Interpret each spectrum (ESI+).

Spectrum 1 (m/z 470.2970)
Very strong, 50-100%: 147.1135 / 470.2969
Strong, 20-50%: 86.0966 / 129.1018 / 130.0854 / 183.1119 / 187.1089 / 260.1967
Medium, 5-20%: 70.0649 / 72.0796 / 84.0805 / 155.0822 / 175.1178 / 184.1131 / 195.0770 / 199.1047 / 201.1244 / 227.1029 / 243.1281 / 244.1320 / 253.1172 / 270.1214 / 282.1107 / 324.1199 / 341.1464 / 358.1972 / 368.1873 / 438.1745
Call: Tentative composition C22H40N5O6+. RT = 2.8 min.
Peak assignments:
  70.0649: C4H8N+
  72.0796: C4H10N+
  84.0805: C5H10N+
  86.0966: C5H12N+
  129.1018: C6H13N2O+
  130.0854: C6H12NO2+
  147.1135: C6H15N2O2+
  155.0822: C7H11N2O2+
  175.1178: C6H15N4O2+
  183.1119: C9H15N2O2+
  187.1089: C8H15N2O3+
  195.0770: C9H11N2O3+
  199.1047: C4H15N4O5+
  201.1244: C9H17N2O3+
  227.1029: C10H15N2O4+
  243.1281: C6H19N4O6+
  244.1320: C15H18NO2+
  253.1172: C12H17N2O4+
  260.1967: C12H26N3O3+
  341.1464: C14H21N4O6+
  470.2969: C22H40N5O6+ precursor

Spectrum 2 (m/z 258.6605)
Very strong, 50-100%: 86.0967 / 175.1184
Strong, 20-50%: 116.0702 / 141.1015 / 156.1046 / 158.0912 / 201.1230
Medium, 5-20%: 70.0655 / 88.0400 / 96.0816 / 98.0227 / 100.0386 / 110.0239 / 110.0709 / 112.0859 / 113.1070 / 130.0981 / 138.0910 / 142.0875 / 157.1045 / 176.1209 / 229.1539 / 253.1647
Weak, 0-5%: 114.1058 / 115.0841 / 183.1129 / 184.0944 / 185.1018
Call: Formula: undetermined. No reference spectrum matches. RT = 2.8 min

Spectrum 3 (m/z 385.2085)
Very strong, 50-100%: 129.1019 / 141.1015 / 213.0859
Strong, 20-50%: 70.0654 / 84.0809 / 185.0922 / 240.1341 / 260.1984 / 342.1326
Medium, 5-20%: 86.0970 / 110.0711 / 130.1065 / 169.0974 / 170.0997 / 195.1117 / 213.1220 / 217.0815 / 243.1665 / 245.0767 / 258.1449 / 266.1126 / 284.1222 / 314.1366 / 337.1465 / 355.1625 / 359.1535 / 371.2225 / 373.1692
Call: Tentative composition C17H29N4O6+. This ion alone may not settle the call. RT = 2.8 min.
Peak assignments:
  70.0654: C4H8N+
  84.0809: C5H10N+
  86.0970: C5H12N+
  110.0711: C5H8N3+
  129.1019: C6H13N2O+
  141.1015: C7H13N2O+
  169.0974: C8H13N2O2+
  185.0922: C8H13N2O3+
  195.1117: C10H15N2O2+
  213.0859: C9H13N2O4+
  213.1220: C10H17N2O3+
  217.0815: C8H13N2O5+
  240.1341: C11H18N3O3+
  245.0767: C9H13N2O6+
  258.1449: C11H20N3O4+
  266.1126: C12H16N3O4+
  284.1222: C12H18N3O5+
  355.1625: C15H23N4O6+ (C2H6 lost)

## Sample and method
Source given for the study: food metagenome
Acquired on: maXis
Sample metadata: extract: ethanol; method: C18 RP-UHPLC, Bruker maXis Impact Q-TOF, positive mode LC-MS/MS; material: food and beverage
Title: Global Foodomics dataset 3500
MassIVE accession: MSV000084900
